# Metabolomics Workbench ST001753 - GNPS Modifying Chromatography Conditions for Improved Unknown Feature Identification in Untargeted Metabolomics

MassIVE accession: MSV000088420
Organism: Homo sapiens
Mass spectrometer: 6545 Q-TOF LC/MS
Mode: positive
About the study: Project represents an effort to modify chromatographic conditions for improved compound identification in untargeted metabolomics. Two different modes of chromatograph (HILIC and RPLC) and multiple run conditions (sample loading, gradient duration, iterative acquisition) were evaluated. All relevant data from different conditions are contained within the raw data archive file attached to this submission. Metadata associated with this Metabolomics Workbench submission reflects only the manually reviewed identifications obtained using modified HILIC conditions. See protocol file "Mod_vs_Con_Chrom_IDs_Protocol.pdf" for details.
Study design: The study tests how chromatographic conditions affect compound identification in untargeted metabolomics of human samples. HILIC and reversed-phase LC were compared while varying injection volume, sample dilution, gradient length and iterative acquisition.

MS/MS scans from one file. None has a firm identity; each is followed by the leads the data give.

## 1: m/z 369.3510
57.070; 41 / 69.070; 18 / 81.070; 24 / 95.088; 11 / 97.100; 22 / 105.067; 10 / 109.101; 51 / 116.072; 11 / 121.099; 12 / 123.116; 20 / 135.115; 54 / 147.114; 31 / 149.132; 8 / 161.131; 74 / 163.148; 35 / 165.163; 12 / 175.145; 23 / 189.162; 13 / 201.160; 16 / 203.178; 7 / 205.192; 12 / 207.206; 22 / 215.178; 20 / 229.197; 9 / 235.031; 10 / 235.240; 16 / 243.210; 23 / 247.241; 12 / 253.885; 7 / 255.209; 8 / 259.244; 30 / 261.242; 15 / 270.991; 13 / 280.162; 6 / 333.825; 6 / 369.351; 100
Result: The ion is C27H45+.

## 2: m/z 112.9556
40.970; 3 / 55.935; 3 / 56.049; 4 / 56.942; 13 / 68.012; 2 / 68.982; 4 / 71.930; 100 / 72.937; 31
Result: Likely inorganic or metal-containing ion.

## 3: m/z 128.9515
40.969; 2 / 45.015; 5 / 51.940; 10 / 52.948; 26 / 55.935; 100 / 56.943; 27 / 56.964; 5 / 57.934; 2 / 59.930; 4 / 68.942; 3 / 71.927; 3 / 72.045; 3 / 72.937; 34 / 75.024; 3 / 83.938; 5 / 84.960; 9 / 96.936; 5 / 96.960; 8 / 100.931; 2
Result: Likely inorganic or metal-containing ion.

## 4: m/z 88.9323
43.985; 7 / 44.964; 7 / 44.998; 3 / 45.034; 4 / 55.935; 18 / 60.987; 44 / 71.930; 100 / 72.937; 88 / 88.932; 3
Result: Likely inorganic or metal-containing ion.

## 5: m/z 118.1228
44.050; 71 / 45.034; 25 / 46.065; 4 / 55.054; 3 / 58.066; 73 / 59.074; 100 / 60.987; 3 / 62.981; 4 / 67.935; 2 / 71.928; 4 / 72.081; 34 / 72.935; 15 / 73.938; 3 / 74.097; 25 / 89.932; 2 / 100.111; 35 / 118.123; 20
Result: [M+H]+ of C6H15NO, probably N,N-Diethylethanolamine, CCN(CC)CCO.
Chance of each structure for C6H15NO [M+H]+: 0.80 N,N-Diethylethanolamine, CCN(CC)CCO; 0.20 not listed
Assigned peaks: 118.123 C6H16NO+ precursor; 100.111 C6H14N+ (H2O lost); 74.097 C4H12N+ (C2H4O lost); 72.081 C4H10N+ (C2H6O lost); 58.066 C3H8N+ (C3H8O lost); 46.065 C2H8N+ (C4H8O lost); 45.034 C2H5O+ (C4H11N lost); 44.050 C2H6N+ (C4H10O lost)

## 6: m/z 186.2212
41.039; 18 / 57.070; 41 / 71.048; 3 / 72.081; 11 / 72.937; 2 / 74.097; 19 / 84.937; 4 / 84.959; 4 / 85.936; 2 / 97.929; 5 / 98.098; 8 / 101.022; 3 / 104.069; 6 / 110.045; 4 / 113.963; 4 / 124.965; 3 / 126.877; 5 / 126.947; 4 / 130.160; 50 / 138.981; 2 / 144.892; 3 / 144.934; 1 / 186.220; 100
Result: Tentative composition C12H28N+. This spectrum alone may not be enough to confirm it.
Assigned peaks: 186.220 C12H28N+ precursor; 130.160 C8H20N+ (C4H8 lost); 74.097 C4H12N+; 72.081 C4H10N+; 57.070 C4H9+; 41.039 C3H5+

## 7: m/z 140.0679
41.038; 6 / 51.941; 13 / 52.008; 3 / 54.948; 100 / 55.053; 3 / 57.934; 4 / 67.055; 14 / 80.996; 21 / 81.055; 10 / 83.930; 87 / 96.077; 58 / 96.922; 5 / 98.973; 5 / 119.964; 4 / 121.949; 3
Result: Tentative composition C5H11NNaO2+. This spectrum alone may not be enough to confirm it. Some main peaks are unassigned, so the spectrum may be mixed.

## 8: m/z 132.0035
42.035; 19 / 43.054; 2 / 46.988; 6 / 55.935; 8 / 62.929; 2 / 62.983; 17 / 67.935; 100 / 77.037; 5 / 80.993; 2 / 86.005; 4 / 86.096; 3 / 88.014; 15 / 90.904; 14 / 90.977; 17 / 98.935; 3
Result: Likely inorganic or metal-containing ion.

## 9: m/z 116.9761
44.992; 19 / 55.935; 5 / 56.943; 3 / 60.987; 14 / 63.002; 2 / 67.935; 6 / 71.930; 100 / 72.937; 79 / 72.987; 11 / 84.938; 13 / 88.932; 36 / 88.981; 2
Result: Likely inorganic or metal-containing ion.

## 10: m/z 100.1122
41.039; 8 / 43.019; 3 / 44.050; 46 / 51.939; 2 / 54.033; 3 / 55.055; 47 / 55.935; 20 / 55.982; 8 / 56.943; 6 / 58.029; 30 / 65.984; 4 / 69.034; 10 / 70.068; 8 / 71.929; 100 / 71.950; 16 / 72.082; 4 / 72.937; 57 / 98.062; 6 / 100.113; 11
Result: Ion C6H14N+, likely [M+H]+ of C6H13N; structure open. Some main peaks are unassigned, so the spectrum may be mixed.

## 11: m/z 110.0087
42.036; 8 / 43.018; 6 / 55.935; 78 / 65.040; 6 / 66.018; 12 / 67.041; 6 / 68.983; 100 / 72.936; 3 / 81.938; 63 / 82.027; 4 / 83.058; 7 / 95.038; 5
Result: Likely inorganic or metal-containing ion.

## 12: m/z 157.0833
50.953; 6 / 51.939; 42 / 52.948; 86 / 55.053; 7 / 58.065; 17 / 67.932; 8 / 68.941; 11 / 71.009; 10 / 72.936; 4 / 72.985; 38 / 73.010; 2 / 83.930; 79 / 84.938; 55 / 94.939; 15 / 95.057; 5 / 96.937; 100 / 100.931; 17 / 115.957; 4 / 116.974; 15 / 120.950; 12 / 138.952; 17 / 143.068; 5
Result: Likely inorganic or metal-containing ion.

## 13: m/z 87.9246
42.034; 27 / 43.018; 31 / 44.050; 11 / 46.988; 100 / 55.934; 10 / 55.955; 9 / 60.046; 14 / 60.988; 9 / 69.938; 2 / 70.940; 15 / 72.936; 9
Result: Likely inorganic or metal-containing ion.

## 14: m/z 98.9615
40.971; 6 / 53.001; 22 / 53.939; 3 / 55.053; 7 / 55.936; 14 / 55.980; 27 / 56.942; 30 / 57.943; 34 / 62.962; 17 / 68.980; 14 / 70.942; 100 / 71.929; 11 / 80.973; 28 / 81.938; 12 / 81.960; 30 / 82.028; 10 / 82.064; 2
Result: Likely inorganic or metal-containing ion.

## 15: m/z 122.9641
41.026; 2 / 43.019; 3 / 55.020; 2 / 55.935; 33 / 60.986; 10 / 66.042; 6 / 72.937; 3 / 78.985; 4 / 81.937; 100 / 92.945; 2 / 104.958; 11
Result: Likely inorganic or metal-containing ion.

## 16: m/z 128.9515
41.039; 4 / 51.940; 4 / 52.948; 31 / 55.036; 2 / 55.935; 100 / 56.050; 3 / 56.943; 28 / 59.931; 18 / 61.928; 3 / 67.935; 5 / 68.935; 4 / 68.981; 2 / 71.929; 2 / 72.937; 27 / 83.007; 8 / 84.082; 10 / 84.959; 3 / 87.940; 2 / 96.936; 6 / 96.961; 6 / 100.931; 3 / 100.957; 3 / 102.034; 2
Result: Likely inorganic or metal-containing ion.
